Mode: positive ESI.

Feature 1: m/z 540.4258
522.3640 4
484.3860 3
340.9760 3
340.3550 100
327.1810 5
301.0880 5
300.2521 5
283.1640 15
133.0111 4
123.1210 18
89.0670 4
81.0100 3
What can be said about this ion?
Ion formula probably C31H58NO6+. Eluted at 1441 s.

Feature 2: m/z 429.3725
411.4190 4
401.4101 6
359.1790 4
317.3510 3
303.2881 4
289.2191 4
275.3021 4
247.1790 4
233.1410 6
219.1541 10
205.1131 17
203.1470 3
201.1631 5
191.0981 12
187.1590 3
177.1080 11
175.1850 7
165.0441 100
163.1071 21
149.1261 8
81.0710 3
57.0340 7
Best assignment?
Ion formula C29H49O2+; adduct and structure open. This scan alone may not settle the call. Some main peaks are unassigned, so the spectrum may be mixed. Eluted at 1441 s.

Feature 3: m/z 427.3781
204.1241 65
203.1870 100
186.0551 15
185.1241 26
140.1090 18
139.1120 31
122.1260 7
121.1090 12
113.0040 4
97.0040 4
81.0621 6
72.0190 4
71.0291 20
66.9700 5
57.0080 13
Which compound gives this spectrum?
Ion formula C26H51O4+; adduct and structure open. This scan alone may not settle the call. Some main peaks are unassigned, so the spectrum may be mixed. Eluted at 1441 s.

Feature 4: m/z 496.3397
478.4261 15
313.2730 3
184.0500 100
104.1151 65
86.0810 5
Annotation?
Ion formula probably C24H51NO7P+. This scan alone may not settle the call. Eluted at 1441 s.

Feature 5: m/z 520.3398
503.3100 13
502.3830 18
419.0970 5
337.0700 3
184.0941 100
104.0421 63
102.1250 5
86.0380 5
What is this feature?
Ion formula C26H51NO7P+; adduct and structure open. This scan alone may not settle the call. Eluted at 1441 s.

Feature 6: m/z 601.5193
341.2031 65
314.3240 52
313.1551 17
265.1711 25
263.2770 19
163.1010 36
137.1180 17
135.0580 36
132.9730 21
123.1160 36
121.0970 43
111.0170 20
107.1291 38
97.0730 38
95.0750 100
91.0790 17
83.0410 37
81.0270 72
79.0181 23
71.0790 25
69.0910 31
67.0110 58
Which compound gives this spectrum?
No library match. No formula scored well. Eluted at 1441 s.

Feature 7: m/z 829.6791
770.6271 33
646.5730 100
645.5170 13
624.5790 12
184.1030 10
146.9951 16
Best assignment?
Ion formula probably C47H94N2O7P+. This scan alone may not settle the call. Eluted at 1442 s.

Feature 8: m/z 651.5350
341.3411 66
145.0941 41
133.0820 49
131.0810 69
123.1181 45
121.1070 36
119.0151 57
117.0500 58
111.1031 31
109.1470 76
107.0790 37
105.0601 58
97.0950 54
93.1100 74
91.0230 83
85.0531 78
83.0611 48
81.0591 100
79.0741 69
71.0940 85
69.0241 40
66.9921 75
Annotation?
Ion formula C43H71O4+; adduct and structure open. This scan alone may not settle the call. Eluted at 1442 s.

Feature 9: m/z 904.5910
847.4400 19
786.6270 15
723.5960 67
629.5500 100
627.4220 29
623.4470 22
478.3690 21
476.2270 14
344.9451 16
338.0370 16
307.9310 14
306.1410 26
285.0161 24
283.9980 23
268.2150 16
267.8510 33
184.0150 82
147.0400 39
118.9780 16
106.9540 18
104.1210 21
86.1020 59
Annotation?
Ion formula probably C47H87NO13P+. Eluted at 1442 s.

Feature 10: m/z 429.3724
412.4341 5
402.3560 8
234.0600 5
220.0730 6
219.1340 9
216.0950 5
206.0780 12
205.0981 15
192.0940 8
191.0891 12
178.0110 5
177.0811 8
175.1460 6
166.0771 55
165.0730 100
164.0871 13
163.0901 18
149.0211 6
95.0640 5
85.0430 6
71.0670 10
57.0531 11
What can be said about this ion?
Ion formula C29H49O2+; adduct and structure open. This scan alone may not settle the call. Some main peaks are unassigned, so the spectrum may be mixed. Eluted at 1442 s.

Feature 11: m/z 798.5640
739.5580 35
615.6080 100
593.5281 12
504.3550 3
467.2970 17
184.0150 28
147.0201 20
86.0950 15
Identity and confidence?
Ion formula probably C42H82NNaO9P+. Another ion of the same compound would help confirm this. Eluted at 1442 s.

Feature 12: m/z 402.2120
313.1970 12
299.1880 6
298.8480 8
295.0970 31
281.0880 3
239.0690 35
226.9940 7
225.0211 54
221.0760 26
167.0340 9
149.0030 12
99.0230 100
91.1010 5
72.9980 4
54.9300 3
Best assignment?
Reads as siloxane background ion. This scan alone may not settle the call. Eluted at 1443 s.

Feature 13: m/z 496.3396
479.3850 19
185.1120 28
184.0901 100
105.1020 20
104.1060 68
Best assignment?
Ion formula probably C24H51NO7P+. Eluted at 1443 s.

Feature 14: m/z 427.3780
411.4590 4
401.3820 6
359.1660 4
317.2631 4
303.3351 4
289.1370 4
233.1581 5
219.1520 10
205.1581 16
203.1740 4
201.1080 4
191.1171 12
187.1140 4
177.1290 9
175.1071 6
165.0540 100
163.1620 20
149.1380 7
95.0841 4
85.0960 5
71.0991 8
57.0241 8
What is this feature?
Ion formula probably C26H51O4+. Eluted at 1443 s.

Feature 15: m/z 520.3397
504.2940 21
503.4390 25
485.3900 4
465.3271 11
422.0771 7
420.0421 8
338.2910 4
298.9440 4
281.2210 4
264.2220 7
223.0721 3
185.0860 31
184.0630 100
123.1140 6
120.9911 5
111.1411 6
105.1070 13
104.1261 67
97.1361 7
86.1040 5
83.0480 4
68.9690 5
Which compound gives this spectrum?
Ion formula C26H51NO7P+; adduct and structure open. This scan alone may not settle the call. Some main peaks are unassigned, so the spectrum may be mixed. Eluted at 1443 s.

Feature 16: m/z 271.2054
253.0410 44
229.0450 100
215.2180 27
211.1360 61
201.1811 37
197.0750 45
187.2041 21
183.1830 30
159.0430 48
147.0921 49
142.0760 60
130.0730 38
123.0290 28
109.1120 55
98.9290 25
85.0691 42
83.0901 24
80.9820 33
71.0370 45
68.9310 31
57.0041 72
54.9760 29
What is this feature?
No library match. No formula scored well. Eluted at 1443 s.

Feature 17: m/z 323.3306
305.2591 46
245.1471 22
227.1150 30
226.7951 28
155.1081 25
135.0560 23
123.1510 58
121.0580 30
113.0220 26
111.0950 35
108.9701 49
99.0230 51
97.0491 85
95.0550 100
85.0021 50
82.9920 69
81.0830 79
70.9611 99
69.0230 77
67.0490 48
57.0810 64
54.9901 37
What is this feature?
Ion formula C22H43O+; adduct and structure open. This scan alone may not settle the call. Some main peaks are unassigned, so the spectrum may be mixed. Eluted at 1443 s.

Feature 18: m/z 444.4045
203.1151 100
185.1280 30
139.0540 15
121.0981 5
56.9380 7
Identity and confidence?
Ion formula C26H54NO4+; adduct and structure open. This scan alone may not settle the call. Eluted at 1444 s.

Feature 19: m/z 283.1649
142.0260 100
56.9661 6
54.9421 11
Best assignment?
Ion formula probably C14H23N2O4+. This scan alone may not settle the call. Eluted at 1444 s.
Peak formulas, by exact mass: 142.0260 = C6H6O4+•
Structure candidates for C7H11NO2 [2M+H]+, most likely first: 1-morpholin-4-ylprop-2-en-1-one, C=CC(=O)N1CCOCC1, p=24% | something else, p=76%

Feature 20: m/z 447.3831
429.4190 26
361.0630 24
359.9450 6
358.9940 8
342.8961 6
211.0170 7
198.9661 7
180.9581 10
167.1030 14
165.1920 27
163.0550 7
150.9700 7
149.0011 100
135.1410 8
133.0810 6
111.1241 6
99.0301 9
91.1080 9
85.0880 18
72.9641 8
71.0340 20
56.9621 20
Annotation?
Ion formula probably C29H51O3+. This scan alone may not settle the call. Some main peaks are unassigned, so the spectrum may be mixed. Eluted at 1444 s.

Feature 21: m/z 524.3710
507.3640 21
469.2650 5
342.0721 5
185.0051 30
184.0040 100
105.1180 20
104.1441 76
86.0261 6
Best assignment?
Ion formula C26H55NO7P+; adduct and structure open. This scan alone may not settle the call. Some main peaks are unassigned, so the spectrum may be mixed. Eluted at 1444 s.

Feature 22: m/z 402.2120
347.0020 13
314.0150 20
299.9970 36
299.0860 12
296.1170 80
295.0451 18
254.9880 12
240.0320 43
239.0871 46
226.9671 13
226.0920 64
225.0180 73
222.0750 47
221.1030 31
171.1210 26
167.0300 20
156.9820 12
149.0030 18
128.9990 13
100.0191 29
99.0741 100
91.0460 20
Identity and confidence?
Reads as siloxane background ion. This scan alone may not settle the call. Eluted at 1444 s.

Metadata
Species: Homo sapiens
Mass spectrometer: Orbitrap Eclipse
Study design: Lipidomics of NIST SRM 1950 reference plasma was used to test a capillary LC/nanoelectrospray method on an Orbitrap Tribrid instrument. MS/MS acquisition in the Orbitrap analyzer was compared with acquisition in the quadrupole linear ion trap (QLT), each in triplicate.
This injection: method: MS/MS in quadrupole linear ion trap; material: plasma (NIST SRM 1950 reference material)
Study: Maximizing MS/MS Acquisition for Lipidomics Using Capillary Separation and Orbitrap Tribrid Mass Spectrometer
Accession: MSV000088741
